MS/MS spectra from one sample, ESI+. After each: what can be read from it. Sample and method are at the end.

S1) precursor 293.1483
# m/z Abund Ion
86.060 999 C4H8NO+
87.044 31
100.039 108 C4H6NO2+
114.055 47 C5H8NO2+
120.081 169 C8H10N+
134.096 29
138.052 75 C5H9NNaO2+
142.050 30
160.060 64 C6H10NO4+
166.086 22
196.094 90 C8H15NNaO3+
293.148 29 C13H22N2NaO4+ (precursor)
Assignment: C13H22N2NaO4+; most likely C13H22N2O4 as [M+Na]+. No structure assigned. A better scan would help confirm this. RT = 251 s

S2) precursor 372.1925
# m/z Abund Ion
70.065 249 C4H8N+
84.081 312 C5H10N+
105.070 84 C8H9+
128.071 530 C6H10NO2+
132.081 999 C9H10N+
165.102 209 C9H13N2O+
193.097 121 C10H13N2O2+
201.139 592 C13H17N2+
213.106 629
213.127 66 C15H17O+
229.134 126 C14H17N2O+
241.102 78
257.128 146 C15H17N2O2+
275.138 89 C15H19N2O3+
Assignment: Ion formula probably C20H26N3O4+. Likely class: Carboxylic acids and derivatives. RT = 251 s

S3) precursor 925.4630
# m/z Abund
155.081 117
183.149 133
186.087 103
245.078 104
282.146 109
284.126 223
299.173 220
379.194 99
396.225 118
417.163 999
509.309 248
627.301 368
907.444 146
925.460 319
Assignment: By mass alone: 155.081 C7H11N2O2+. No confident formula. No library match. RT = 253 s

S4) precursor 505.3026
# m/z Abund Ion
70.065 764 C4H8N+
86.096 109 C5H12N+
182.082 27
199.181 67 C11H23N2O+
279.082 22
279.098 25
279.134 999 C14H19N2O4+
Assignment: C26H41N4O6+; most likely C26H40N4O6 as [M+H]+. No structure assigned. Likely class: Polypeptides. RT = 254 s

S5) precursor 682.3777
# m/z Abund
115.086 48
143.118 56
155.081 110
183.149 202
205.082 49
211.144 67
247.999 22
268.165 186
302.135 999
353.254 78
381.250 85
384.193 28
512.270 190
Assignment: By mass alone: 155.081 C7H11N2O2+, 143.118 C7H15N2O+. No confident formula. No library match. RT = 254 s

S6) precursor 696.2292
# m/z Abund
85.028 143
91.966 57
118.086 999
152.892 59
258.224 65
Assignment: By mass alone: 118.086 C5H12NO2+, 85.028 C4H5O2+. No confident formula. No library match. RT = 256 s

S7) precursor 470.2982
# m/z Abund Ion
70.065 484 C4H8N+
86.096 112 C5H12N+
114.943 51
196.144 145 C10H18N3O+
197.129 172 C10H17N2O2+
214.155 216 C10H20N3O2+
224.141 92
229.155 999
242.150 70 C11H20N3O3+
252.191 54 C10H26N3O4+
Assignment: Ion formula C22H40N5O6+; adduct and structure open. RT = 256 s

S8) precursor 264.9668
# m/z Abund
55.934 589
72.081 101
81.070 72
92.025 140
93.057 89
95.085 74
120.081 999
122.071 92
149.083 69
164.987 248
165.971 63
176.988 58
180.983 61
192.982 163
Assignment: No confident formula. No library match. RT = 259 s

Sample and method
Organism: Amycolatopsis japonicum
Mass spectrometer: Orbitrap ID-X
Preparation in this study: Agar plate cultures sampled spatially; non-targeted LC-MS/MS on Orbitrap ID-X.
Setting: agar plate
Data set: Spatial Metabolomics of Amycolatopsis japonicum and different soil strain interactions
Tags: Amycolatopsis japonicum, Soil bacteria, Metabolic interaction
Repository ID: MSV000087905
